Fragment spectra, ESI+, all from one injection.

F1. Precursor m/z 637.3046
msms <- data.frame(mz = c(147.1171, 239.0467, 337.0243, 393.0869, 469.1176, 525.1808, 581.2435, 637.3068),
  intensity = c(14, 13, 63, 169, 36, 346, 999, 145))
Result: Ion formula probably C33H51O8P2+. This ion alone may not settle the call. RT = 489 s.
Peak assignments: 337.0243 C11H15O8P2+ | 393.0869 C15H23O8P2+ | 525.1808 C25H35O8P2+ (loss of C8H16) | 581.2435 C29H43O8P2+ (loss of C4H8) | 637.3068 precursor

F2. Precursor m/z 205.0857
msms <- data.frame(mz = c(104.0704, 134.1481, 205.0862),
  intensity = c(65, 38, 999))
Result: Ion formula probably C12H13O3+. A better scan would help confirm this. RT = 507 s

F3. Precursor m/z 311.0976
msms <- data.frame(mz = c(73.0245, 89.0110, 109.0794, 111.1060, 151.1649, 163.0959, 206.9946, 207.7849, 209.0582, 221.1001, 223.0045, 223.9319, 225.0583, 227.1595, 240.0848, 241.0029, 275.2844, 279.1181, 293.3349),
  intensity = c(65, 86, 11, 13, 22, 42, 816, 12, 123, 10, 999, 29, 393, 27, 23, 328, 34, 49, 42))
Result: Reads as siloxane background ion. A better scan would help confirm this. RT = 492 s

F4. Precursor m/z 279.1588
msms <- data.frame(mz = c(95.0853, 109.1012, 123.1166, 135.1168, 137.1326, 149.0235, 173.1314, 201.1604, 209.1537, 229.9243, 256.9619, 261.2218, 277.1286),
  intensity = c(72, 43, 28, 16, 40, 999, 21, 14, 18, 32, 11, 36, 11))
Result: Tentatively Dibutyl phthalate, CCCCOC(=O)c1ccccc1C(=O)OCCCC or a related isomer (C16H22O4, [M+H]+). Class: Benzene and substituted derivatives. RT = 505 s.
Possible structures for C16H22O4 [M+H]+ (probability): Dibutyl phthalate, CCCCOC(=O)c1ccccc1C(=O)OCCCC (0.51) | Diisobutyl phthalate, CC(C)COC(=O)c1ccccc1C(=O)OCC(C)C (0.07) | MEHP, CCCCC(CC)COC(=O)c1ccccc1C(=O)O (0.05) | not listed (0.37)
Peak assignments: 95.0853 C7H11+ (loss of C9H12O4) | 109.1012 C8H13+ (loss of C8H10O4) | 137.1326 C10H17+ (loss of C6H6O4) | 149.0235 C8H5O3+ (loss of C8H18O)

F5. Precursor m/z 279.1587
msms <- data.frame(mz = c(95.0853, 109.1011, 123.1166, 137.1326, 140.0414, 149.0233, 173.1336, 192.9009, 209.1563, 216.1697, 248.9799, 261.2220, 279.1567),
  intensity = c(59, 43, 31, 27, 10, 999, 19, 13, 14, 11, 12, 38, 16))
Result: Tentatively Dibutyl phthalate, CCCCOC(=O)c1ccccc1C(=O)OCCCC or a related isomer (C16H22O4, [M+H]+). Class: Benzene and substituted derivatives. RT = 497 s.
Possible structures for C16H22O4 [M+H]+ (probability): Dibutyl phthalate, CCCCOC(=O)c1ccccc1C(=O)OCCCC (0.52) | Diisobutyl phthalate, CC(C)COC(=O)c1ccccc1C(=O)OCC(C)C (0.07) | MEHP, CCCCC(CC)COC(=O)c1ccccc1C(=O)O (0.05) | not listed (0.36)
Peak assignments: 95.0853 C7H11+ (loss of C9H12O4) | 109.1011 C8H13+ (loss of C8H10O4) | 149.0233 C8H5O3+ (loss of C8H18O) | 279.1567 precursor

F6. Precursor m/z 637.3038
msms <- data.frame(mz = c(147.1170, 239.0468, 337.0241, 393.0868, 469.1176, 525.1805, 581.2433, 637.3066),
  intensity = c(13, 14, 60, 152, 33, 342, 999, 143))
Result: Ion formula probably C33H51O8P2+. This ion alone may not settle the call. RT = 479 s.
Peak assignments: 337.0241 C11H15O8P2+ | 393.0868 C15H23O8P2+ | 525.1805 C25H35O8P2+ (loss of C8H16) | 581.2433 C29H43O8P2+ (loss of C4H8) | 637.3066 precursor

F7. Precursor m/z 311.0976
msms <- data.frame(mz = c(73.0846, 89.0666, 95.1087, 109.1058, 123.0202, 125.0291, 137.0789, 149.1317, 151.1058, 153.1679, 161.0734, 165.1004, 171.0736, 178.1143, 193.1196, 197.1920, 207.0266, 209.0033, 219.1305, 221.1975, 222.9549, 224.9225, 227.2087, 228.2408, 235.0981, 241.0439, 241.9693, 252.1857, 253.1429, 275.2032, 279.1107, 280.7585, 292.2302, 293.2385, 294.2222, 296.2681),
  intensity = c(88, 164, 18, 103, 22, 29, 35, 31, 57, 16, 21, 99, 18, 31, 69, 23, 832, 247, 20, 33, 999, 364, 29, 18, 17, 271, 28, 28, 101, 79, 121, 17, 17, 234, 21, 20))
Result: Reads as siloxane background ion. A better scan would help confirm this. RT = 503 s

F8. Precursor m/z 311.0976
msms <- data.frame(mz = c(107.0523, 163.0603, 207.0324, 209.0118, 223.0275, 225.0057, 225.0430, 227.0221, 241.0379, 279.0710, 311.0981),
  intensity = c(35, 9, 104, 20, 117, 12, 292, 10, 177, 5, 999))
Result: Reads as siloxane background ion. RT = 502 s

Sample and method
Sample origin: Homo sapiens
Acquired on: LTQ Velos ETD
This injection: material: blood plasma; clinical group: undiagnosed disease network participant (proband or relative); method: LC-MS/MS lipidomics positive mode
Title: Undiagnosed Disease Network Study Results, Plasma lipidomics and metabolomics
